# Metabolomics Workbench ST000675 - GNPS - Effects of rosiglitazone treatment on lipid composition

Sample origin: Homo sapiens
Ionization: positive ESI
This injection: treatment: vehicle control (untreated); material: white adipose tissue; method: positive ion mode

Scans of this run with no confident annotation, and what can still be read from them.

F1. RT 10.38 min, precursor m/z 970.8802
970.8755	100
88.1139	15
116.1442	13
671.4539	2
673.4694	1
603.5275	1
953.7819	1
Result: By mass alone: 116.1442 C7H18N+, 88.1139 C5H14N+.

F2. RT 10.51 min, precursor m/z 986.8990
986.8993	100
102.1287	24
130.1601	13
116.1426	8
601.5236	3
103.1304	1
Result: By mass alone: 130.1601 C8H20N+, 116.1426 C7H18N+, 102.1287 C6H16N+.

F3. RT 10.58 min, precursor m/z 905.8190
905.8249	100	C56H109N2O6+ (precursor)
605.5402	29
606.5419	22	C38H72NO4+
604.5371	16
603.5331	5
888.7861	3
607.5498	2
Result: Best ion formula, uncertain: C56H109N2O6+. This ion alone may not settle the call. Confidence 0.58.

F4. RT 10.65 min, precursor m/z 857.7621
857.7548	100	C55H101O6+ (precursor)
601.5151	30	C39H69O4+
575.5018	10	C37H67O4+
577.5123	8
839.7443	5	C55H99O5+
600.5073	4
599.5029	3	C39H67O4+
527.4840	2	C36H63O2+
545.4905	2	C36H65O3+
603.5303	2	C39H71O4+
Result: Best ion formula, uncertain: C55H101O6+.

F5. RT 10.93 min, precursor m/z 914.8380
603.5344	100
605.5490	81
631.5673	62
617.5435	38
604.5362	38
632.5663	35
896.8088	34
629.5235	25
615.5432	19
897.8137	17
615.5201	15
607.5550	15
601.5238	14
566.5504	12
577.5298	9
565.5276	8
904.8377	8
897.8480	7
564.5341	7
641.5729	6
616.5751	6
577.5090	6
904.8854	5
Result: Best ion formula, uncertain: C59H110NO5+. The selected precursor is its M+2 isotope peak. Confidence 0.62.

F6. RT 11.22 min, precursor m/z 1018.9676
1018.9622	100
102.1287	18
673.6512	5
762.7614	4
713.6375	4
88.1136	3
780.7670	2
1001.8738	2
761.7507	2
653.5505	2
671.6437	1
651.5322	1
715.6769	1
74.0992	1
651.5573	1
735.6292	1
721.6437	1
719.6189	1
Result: By mass alone: 102.1287 C6H16N+, 88.1136 C5H14N+.

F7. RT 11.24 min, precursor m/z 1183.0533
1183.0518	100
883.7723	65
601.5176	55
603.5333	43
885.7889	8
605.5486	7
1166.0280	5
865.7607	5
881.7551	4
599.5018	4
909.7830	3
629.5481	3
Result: C75H140NO8+; most likely C75H136O8 as [M+NH4]+. No structure assigned.

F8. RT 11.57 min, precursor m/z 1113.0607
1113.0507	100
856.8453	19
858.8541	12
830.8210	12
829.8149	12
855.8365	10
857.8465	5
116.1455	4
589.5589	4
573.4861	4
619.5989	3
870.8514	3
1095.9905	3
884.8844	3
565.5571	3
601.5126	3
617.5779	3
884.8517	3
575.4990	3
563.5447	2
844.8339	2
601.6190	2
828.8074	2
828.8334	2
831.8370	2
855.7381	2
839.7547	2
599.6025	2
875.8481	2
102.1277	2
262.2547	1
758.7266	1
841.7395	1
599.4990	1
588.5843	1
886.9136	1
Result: By mass alone: 102.1277 C6H16N+.

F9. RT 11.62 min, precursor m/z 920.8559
647.6318	100	C43H83O3+
621.6161	90	C41H81O3+
649.6473	33	C43H85O3+
675.6641	23	C45H87O3+
903.8704	18
577.5178	14	C37H69O4+
619.5931	9
549.4861	9	C35H65O4+
591.5674	8	C39H75O3+
88.1133	7
563.5394	5	C37H71O3+
Result: Best ion formula, uncertain: C58H114NO6+. Confidence 0.68.

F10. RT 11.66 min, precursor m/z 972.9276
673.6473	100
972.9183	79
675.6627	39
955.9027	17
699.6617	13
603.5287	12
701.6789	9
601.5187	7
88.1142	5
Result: Mass differences fit NH3 to 955.9027. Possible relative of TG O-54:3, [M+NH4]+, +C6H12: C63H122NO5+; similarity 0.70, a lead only.

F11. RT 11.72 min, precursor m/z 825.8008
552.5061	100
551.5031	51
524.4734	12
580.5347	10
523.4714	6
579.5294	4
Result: Best ion formula, uncertain: C52H106NO5+. The selected precursor is its M+1 isotope peak.

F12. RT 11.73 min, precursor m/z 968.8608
968.8556	100	C62H114NO6+ (precursor)
88.1135	14
553.5118	2
685.5155	1
671.5854	1
601.5327	1
722.7183	1	C50H92NO+
Result: Best ion formula, uncertain: C62H114NO6+. Confidence 0.72.

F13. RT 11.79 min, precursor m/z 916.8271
916.8239	100	C56H111NNaO6+ (precursor)
617.5463	20	C38H74NaO4+
603.5301	13	C37H72NaO4+
601.5194	7	C37H70NaO4+
88.1139	5
619.5665	5
615.5217	3
629.5485	2	C39H74NaO4+
899.8026	2	C56H108NaO6+
59.0631	2
617.6212	1
899.7654	1
616.5249	1
611.8879	1
631.5709	1	C39H76NaO4+
602.5097	1	C36H69NNaO4+
589.5337	1
591.5209	1
605.5463	1
Result: Best ion formula, uncertain: C56H111NNaO6+. This ion alone may not settle the call. Confidence 0.65.

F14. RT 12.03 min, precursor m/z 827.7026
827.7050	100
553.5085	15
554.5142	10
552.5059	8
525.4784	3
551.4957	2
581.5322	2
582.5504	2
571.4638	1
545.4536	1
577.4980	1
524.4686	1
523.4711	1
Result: Best ion formula, uncertain: C53H93O6+. The selected precursor is its M+2 isotope peak.

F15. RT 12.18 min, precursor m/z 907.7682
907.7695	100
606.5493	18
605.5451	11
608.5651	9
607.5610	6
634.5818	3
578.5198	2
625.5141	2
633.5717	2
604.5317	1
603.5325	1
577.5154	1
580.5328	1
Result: The ion is C57H104NaO6+. This ion alone may not settle the call.

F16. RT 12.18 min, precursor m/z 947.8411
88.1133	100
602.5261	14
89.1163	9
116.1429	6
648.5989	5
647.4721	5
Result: By mass alone: 116.1429 C7H18N+, 88.1133 C5H14N+.
